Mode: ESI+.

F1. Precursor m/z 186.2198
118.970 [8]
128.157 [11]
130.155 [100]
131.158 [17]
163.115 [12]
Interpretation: Composition C12H28N+; not identified further. Much of the strong signal is not assigned to this ion. tR 480 s.

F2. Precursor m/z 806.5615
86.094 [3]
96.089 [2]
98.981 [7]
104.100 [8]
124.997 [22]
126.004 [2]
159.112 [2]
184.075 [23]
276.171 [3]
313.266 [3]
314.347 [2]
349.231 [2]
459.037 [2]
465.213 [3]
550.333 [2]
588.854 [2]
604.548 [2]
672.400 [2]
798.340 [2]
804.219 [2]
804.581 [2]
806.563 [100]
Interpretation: Likely the lipid PC 38:6 (C46H80NO8P, [M+H]+). tR 522 s.

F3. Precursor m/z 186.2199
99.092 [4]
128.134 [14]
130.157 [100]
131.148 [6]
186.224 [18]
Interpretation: Composition C12H28N+; not identified further. This scan alone may not settle the call. Much of the strong signal is not assigned to this ion. tR 487 s.

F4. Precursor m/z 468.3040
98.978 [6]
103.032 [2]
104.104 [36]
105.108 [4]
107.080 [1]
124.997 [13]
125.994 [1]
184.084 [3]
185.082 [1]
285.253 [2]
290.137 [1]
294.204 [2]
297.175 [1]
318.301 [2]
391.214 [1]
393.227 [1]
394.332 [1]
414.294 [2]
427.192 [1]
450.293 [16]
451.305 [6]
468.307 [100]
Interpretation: Best ion formula, uncertain: C22H47NO7P+. This scan alone may not settle the call. tR 537 s.

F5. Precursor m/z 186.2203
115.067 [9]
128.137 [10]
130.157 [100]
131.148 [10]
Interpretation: Composition C12H28N+; not identified further. This scan alone may not settle the call. Much of the strong signal is not assigned to this ion. tR 485 s.

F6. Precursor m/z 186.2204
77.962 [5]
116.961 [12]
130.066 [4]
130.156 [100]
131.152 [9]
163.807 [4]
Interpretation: Composition C12H28N+; not identified further. Much of the strong signal is not assigned to this ion. tR 490 s.

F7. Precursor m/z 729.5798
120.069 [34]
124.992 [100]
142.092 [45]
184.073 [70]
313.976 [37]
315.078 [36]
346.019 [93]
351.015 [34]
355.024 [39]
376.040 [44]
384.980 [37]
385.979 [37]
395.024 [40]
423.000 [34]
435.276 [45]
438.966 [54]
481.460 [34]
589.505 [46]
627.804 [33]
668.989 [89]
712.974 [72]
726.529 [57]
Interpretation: Best ion formula, uncertain: C41H82N2O6P+. This scan alone may not settle the call. tR 505 s.

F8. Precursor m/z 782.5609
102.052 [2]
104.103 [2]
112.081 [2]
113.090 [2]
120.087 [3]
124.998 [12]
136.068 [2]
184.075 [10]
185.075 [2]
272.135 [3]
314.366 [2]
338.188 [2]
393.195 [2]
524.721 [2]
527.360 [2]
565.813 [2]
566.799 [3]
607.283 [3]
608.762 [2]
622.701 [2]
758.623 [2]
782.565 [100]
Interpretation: Best ion formula, uncertain: C44H81NO8P+. tR 482 s.

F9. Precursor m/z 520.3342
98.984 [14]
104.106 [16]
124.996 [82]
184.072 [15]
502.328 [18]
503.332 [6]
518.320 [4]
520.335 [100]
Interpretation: Composition C26H51NO7P+; not identified further. tR 555 s.

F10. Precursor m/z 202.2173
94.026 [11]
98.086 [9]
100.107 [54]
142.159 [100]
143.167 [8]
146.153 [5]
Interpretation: Ion C12H28NO+, likely [M+H]+ of C12H27NO; structure open. Confidence 0.82. tR 559 s.
Peak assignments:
- 142.159 C9H20N+
- 146.153 C8H20NO+

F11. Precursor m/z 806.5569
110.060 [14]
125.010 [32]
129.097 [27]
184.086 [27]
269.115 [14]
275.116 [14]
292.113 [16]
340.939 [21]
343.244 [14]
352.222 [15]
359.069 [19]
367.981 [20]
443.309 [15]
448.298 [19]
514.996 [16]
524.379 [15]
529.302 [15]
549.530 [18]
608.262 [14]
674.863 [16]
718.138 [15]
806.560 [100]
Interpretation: Best ion formula, uncertain: C46H81NO8P+. This scan alone may not settle the call. tR 489 s.

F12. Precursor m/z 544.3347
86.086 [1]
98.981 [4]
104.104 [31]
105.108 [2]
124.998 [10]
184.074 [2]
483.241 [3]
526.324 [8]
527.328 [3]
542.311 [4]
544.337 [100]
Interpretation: Best ion formula, uncertain: C28H51NO7P+. tR 558 s.

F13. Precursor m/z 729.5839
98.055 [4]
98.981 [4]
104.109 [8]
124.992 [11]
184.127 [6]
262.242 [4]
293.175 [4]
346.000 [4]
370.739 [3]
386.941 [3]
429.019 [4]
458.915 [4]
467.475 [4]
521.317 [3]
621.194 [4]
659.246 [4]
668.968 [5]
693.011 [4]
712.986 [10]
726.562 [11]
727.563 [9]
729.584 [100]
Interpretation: Best ion formula, uncertain: C41H82N2O6P+. tR 517 s.

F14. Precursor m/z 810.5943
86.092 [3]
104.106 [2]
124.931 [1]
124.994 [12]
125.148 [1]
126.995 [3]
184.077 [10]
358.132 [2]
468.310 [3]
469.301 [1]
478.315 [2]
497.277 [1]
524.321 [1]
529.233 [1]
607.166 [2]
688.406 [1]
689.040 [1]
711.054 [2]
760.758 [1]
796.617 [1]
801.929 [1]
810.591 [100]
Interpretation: Composition C46H85NO8P+; not identified further. tR 536 s.

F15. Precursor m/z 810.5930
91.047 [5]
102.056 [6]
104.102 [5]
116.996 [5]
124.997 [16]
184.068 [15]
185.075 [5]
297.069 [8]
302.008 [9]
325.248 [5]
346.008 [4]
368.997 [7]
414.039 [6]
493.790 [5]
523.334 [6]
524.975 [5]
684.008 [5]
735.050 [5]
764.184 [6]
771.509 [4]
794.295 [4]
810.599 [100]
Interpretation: Composition C46H85NO8P+; not identified further. tR 506 s.

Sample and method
Source: Homo sapiens
Instrument: micrOTOF-Q II
Study design: Cells infected with SARS-CoV-2 are studied by metabolomics and lipidomics using HPLC-MS to find biomarkers of the inflammatory condition.
Study: Study on the metabolomics and lipidomics approach of cells infected by SARS-CoV-2 virus
Tags: mass spectrometry, metabolomics, lipidomics, SARS-CoV-2
